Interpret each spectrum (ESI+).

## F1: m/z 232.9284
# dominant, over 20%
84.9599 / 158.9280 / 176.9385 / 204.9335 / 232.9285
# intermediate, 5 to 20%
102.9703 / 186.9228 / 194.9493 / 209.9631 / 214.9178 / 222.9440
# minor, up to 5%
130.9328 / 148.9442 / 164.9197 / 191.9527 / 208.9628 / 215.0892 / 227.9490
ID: Reads as inorganic or metal-containing ion. Confidence 0.80. Elutes at 35 s.

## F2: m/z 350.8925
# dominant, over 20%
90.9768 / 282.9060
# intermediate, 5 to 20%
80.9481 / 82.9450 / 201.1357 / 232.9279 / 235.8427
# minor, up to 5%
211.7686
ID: Reads as inorganic or metal-containing ion. Confidence 0.80. Elutes at 36 s.

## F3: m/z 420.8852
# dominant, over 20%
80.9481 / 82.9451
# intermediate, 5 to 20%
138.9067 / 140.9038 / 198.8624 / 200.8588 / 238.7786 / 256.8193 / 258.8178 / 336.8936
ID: Reads as inorganic or metal-containing ion. Confidence 0.80. Elutes at 38 s.

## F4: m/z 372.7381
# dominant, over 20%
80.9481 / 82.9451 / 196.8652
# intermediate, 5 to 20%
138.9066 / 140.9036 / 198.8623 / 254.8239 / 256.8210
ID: Reads as inorganic or metal-containing ion. Confidence 0.80. Elutes at 39 s.

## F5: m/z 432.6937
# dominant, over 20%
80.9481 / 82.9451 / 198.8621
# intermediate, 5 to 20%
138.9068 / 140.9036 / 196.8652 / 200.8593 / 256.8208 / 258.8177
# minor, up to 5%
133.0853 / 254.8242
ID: Reads as inorganic or metal-containing ion. Confidence 0.80. Elutes at 40 s.

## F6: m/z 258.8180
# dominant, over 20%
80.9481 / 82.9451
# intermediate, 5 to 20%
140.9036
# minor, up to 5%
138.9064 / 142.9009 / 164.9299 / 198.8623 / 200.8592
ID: Reads as inorganic or metal-containing ion. Confidence 0.80. Elutes at 40 s.

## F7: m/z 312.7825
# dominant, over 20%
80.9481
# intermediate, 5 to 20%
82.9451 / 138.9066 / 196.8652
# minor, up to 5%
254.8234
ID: Reads as inorganic or metal-containing ion. Confidence 0.80. Elutes at 41 s.

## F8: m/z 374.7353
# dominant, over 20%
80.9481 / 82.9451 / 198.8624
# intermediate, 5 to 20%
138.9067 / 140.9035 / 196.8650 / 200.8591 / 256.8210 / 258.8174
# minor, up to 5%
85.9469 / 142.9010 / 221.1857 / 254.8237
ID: Reads as inorganic or metal-containing ion. Confidence 0.80. Elutes at 42 s.

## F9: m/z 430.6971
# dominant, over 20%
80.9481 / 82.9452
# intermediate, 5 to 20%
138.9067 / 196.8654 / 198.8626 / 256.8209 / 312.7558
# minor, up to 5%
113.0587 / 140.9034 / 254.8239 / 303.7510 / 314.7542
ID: Reads as inorganic or metal-containing ion. Confidence 0.80. Elutes at 42 s.

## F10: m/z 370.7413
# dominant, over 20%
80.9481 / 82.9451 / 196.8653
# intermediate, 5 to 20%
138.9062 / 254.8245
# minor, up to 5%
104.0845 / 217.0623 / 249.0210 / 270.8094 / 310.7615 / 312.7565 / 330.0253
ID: Reads as inorganic or metal-containing ion. Confidence 0.80. Elutes at 42 s.

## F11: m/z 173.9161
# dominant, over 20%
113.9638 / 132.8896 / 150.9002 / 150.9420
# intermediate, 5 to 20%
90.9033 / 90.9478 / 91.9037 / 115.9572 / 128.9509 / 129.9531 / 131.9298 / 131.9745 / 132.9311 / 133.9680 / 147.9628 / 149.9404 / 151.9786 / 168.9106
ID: Reads as inorganic or metal-containing ion. Confidence 0.80. Elutes at 43 s.

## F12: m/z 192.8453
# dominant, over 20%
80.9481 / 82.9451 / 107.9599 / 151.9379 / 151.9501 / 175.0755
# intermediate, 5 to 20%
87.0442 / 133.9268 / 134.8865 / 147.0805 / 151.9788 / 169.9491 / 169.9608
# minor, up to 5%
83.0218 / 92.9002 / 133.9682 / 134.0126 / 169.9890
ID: Reads as inorganic or metal-containing ion. Confidence 0.80. Elutes at 44 s.

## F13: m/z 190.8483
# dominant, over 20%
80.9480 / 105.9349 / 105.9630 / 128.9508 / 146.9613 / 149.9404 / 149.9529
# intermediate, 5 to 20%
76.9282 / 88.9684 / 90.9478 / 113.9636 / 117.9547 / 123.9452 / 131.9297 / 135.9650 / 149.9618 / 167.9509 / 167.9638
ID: Reads as inorganic or metal-containing ion. Confidence 0.65. Elutes at 44 s.

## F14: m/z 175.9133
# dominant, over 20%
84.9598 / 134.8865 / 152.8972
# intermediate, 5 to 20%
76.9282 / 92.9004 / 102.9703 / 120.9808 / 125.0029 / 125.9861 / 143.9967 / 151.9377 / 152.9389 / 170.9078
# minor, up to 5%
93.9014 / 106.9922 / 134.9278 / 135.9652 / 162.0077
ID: Reads as inorganic or metal-containing ion. Confidence 0.80. Elutes at 45 s.

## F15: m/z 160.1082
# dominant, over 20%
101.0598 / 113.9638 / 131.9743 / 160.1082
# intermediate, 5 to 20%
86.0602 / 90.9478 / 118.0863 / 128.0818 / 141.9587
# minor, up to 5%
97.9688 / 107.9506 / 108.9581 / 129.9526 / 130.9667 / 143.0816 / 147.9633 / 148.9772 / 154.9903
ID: Ion C6H14N3O2+, likely [M+H]+ of C6H13N3O2; structure open. Elutes at 60 s.

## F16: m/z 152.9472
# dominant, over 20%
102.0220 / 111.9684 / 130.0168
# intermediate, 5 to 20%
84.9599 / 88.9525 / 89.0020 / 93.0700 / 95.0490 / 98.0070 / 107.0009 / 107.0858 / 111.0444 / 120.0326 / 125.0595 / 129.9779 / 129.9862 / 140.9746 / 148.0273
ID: No formula scored well. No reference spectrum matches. Elutes at 63 s.

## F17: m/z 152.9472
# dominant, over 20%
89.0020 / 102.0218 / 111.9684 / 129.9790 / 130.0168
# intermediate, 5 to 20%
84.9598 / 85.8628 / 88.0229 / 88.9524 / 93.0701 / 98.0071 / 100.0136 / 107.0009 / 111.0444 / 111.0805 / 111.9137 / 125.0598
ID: No formula scored well. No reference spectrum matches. Elutes at 110 s.

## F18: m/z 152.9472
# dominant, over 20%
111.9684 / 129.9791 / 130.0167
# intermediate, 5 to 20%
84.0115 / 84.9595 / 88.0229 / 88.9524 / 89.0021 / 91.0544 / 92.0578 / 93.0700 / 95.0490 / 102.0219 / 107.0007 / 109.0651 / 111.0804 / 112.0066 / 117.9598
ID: No formula scored well. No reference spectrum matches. Elutes at 142 s.

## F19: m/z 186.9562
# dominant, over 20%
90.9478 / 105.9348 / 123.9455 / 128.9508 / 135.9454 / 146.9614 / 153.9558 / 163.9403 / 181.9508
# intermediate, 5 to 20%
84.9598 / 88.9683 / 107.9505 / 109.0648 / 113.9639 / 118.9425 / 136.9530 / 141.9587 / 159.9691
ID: Reads as inorganic or metal-containing ion. Confidence 0.80. Elutes at 147 s.

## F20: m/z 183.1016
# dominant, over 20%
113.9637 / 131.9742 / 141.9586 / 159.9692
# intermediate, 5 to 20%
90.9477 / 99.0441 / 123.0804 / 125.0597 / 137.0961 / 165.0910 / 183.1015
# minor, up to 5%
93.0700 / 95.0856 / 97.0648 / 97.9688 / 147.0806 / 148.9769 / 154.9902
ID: Reads as inorganic or metal-containing ion. Confidence 0.80. Elutes at 189 s.

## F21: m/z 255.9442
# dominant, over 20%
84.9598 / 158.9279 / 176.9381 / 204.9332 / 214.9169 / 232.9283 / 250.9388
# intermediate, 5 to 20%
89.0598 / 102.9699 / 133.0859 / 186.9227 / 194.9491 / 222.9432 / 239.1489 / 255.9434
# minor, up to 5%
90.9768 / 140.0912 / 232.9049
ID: Reads as inorganic or metal-containing ion. Confidence 0.80. Elutes at 195 s.

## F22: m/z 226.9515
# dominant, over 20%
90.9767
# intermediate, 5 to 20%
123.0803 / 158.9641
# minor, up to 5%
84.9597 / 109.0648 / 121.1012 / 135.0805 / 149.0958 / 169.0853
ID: Reads as inorganic or metal-containing ion. Confidence 0.80. Elutes at 197 s.

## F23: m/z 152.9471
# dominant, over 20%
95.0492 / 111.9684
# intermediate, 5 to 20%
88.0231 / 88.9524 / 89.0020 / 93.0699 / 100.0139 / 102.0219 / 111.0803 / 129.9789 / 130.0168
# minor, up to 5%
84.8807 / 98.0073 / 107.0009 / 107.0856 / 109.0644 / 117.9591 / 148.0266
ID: No formula scored well. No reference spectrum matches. Elutes at 198 s.

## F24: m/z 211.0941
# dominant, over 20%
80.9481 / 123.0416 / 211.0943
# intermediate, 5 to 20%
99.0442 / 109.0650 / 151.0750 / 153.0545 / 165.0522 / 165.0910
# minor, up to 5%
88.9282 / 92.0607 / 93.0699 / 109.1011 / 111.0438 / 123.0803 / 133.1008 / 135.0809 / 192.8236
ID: Ion C9H16NaO4+, likely [M+Na]+ of C9H16O4; structure open. Confidence 0.72. Elutes at 222 s.
Peaks:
211.0943 C9H16NaO4+ (precursor)
165.0522 C7H10NaO3+ (C2H6O lost)
151.0750 C9H11O2+ (H5NaO2 lost)
135.0809 C9H11O+ (H5NaO3 lost)
123.0416 C5H8NaO2+ (C4H8O2 lost)
109.0650 C7H9O+
99.0442 C5H7O2+

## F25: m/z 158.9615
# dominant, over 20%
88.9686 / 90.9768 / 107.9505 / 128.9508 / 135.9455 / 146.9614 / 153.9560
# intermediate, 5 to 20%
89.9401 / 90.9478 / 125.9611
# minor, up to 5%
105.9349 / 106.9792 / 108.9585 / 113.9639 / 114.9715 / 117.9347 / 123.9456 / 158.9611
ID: Reads as inorganic or metal-containing ion. Confidence 0.80. Elutes at 226 s.

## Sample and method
Mass spectrometer: Q Exactive
Study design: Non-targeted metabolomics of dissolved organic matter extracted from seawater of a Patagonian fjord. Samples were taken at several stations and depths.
Run type: blank
Project: DOM - Patagonia Fjord
